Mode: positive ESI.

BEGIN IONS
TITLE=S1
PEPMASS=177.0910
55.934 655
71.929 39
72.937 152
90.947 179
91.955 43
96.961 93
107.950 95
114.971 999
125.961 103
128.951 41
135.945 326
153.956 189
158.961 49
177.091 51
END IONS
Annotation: Composition C11H13O2+; not identified further. Another ion of the same compound would help confirm this. Much of the strong signal is not assigned to this ion. Retention time: 896 s.

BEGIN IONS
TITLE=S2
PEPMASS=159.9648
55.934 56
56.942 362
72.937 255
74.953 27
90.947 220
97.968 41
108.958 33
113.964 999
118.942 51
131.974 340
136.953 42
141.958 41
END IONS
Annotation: Reads as inorganic or metal-containing ion. (p = 0.80). Retention time: 896 s.

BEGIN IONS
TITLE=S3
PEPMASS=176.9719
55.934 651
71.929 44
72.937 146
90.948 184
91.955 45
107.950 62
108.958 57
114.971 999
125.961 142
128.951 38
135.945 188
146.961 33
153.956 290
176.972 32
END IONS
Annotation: Reads as inorganic or metal-containing ion. (p = 0.80). Retention time: 897 s.

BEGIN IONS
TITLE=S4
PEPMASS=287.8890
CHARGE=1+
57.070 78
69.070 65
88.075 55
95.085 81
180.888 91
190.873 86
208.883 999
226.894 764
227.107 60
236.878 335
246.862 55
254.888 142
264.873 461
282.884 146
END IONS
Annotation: Reads as inorganic or metal-containing ion. (p = 0.80). Retention time: 898 s.

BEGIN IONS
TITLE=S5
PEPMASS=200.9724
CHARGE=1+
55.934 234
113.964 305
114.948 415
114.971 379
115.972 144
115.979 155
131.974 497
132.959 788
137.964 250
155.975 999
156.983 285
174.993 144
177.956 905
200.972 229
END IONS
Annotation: Reads as inorganic or metal-containing ion. (p = 0.80). Retention time: 898 s.

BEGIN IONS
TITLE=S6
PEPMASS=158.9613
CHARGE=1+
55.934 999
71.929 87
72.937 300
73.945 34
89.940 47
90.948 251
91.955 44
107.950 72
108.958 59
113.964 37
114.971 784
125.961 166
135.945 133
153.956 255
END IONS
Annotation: Reads as inorganic or metal-containing ion. (p = 0.80). Retention time: 899 s.

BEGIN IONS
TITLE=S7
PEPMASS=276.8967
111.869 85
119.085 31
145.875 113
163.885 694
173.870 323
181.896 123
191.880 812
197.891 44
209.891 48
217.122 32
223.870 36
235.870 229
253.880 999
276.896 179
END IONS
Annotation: Reads as inorganic or metal-containing ion. (p = 0.80). Retention time: 900 s.

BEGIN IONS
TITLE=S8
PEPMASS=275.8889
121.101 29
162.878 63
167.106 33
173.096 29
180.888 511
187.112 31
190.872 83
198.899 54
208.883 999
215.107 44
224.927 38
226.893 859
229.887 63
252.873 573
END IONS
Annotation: Reads as inorganic or metal-containing ion. (p = 0.80). Retention time: 900 s.

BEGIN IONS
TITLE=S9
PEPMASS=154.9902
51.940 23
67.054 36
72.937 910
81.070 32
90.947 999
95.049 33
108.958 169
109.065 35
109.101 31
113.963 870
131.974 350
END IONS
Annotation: Reads as inorganic or metal-containing ion. (p = 0.80). Retention time: 900 s.

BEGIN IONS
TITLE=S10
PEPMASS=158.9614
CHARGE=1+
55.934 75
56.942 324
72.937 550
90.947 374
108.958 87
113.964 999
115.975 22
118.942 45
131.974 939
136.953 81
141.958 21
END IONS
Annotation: Reads as inorganic or metal-containing ion. (p = 0.80). Retention time: 900 s.

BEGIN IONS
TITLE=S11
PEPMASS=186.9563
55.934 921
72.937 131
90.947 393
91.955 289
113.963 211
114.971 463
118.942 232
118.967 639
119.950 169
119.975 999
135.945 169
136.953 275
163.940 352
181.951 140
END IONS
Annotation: Reads as inorganic or metal-containing ion. (p = 0.80). Retention time: 901 s.

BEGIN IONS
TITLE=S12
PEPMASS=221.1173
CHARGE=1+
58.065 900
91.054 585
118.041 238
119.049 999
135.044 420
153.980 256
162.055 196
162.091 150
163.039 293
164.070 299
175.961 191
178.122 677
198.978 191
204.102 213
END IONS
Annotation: Tentative composition C13H17O3+. Much of the strong signal is not assigned to this ion. Retention time: 901 s.

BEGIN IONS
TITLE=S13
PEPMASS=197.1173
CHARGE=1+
81.070 376 C6H9+ (C5H8O3 lost)
91.054 373 C7H7+ (C4H10O3 lost)
93.070 361 C7H9+ (C4H8O3 lost)
105.070 334 C8H9+ (C3H8O3 lost)
107.085 659 C8H11+ (C3H6O3 lost)
109.065 337 C7H9O+ (C4H8O2 lost)
123.080 338 C8H11O+ (C3H6O2 lost)
133.101 692 C10H13+ (CH2O2 + H2O lost)
135.117 467 C10H15+ (CH2O3 lost)
137.060 444 C8H9O2+ (C3H8O lost)
137.096 399 C9H13O+ (C2H4O2 lost)
161.096 402 C11H13O+ (2 H2O lost)
179.106 999 C11H15O2+ (H2O lost)
197.117 839 C11H17O3+ precursor
END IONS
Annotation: Tentatively Loliolide, CC1(C)CC(O)CC2(C)OC(=O)C=C12 (C11H16O3, [M+H]+). Class: Benzofurans. (p = 0.65). Retention time: 902 s.
Candidates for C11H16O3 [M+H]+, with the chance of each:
- Loliolide, CC1(C)CC(O)CC2(C)OC(=O)C=C12: 65%
- something else: 35%

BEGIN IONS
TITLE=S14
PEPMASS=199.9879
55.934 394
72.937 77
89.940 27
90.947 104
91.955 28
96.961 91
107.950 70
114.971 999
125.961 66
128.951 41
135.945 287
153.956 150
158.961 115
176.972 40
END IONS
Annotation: Reads as inorganic or metal-containing ion. (p = 0.80). Retention time: 902 s.

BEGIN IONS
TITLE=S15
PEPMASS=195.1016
79.054 269 C6H7+ (C5H8O3 lost)
91.054 176 C7H7+ (C4H8O3 lost)
93.070 285 C7H9+ (C4H6O3 lost)
105.070 191 C8H9+ (C3H6O3 lost)
107.085 347 C8H11+ (C3H4O3 lost)
114.971 351
121.065 225 C8H9O+ (C3H6O2 lost)
121.101 274 C9H13+ (C2H2O3 lost)
135.080 380 C9H11O+ (C2H4O2 lost)
135.117 174
138.066 999
149.096 321 C10H13O+ (CH2O2 lost)
177.091 184 C11H13O2+ (H2O lost)
195.101 452 C11H15O3+ precursor
END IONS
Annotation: C11H15O3+; most likely C11H14O3 as [M+H]+. No structure assigned. (p = 0.86). Retention time: 902 s.

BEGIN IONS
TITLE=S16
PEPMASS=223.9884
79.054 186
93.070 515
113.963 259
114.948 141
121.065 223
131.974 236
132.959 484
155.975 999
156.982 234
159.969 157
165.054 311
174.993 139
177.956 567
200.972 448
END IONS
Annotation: Reads as inorganic or metal-containing ion. (p = 0.80). Retention time: 903 s.

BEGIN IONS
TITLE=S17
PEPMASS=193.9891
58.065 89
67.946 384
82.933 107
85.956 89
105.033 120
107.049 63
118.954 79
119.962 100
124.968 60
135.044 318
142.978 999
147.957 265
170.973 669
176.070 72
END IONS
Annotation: Unknown. Retention time: 903 s.

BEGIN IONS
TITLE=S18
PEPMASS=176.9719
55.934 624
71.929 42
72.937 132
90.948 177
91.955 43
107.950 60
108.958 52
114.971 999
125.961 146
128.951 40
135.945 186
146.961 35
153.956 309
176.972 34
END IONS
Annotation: Reads as inorganic or metal-containing ion. (p = 0.80). Retention time: 904 s.

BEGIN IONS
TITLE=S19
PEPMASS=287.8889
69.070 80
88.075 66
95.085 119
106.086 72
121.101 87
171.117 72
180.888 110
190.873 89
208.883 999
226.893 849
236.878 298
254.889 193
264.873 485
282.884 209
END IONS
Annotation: Reads as inorganic or metal-containing ion. (p = 0.80). Retention time: 904 s.

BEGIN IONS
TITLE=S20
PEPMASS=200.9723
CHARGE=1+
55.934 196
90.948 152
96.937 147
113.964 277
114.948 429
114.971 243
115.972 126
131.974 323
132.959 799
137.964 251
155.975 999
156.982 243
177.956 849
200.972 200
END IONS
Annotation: Reads as inorganic or metal-containing ion. (p = 0.80). Retention time: 905 s.

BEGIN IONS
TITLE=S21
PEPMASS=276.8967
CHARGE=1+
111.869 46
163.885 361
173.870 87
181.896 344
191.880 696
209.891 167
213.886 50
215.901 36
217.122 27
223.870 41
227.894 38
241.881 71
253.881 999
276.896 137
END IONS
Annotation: Reads as inorganic or metal-containing ion. (p = 0.80). Retention time: 906 s.

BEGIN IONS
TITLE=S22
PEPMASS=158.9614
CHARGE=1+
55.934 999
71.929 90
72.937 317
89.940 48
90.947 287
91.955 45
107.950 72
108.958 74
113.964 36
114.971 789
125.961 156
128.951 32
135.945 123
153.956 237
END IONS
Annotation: Reads as inorganic or metal-containing ion. (p = 0.80). Retention time: 907 s.

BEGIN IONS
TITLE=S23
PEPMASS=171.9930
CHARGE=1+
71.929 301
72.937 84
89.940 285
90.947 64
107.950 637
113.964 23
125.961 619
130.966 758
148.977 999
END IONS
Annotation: Reads as inorganic or metal-containing ion. (p = 0.80). Retention time: 907 s.

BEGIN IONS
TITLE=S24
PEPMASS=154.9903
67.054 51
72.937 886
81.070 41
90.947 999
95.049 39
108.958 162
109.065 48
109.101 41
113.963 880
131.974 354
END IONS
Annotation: Reads as inorganic or metal-containing ion. (p = 0.80). Retention time: 907 s.

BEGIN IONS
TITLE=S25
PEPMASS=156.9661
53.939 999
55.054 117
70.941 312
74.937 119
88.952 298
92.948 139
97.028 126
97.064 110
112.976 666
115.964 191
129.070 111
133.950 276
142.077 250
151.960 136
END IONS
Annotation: Losses from the precursor: CO2 to 112.976. Retention time: 907 s.

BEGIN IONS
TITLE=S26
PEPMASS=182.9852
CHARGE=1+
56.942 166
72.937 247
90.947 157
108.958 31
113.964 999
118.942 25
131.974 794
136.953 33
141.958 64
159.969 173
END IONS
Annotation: Reads as inorganic or metal-containing ion. (p = 0.80). Retention time: 908 s.

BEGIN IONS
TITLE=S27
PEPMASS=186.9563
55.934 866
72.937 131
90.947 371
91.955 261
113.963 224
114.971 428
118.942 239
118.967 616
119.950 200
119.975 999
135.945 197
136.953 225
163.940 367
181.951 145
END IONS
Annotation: Reads as inorganic or metal-containing ion. (p = 0.80). Retention time: 908 s.

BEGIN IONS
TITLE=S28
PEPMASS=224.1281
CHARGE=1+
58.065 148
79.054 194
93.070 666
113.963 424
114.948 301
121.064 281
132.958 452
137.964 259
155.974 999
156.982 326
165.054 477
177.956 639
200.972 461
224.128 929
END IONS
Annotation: Tentative composition C12H18NO3+. Much of the strong signal is not assigned to this ion. Retention time: 908 s.

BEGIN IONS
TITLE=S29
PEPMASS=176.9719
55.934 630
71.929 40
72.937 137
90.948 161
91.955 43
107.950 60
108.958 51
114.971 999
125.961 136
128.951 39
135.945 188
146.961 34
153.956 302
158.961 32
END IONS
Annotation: Reads as inorganic or metal-containing ion. (p = 0.80). Retention time: 910 s.

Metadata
Acquired on: Orbitrap Fusion Lumos
Method: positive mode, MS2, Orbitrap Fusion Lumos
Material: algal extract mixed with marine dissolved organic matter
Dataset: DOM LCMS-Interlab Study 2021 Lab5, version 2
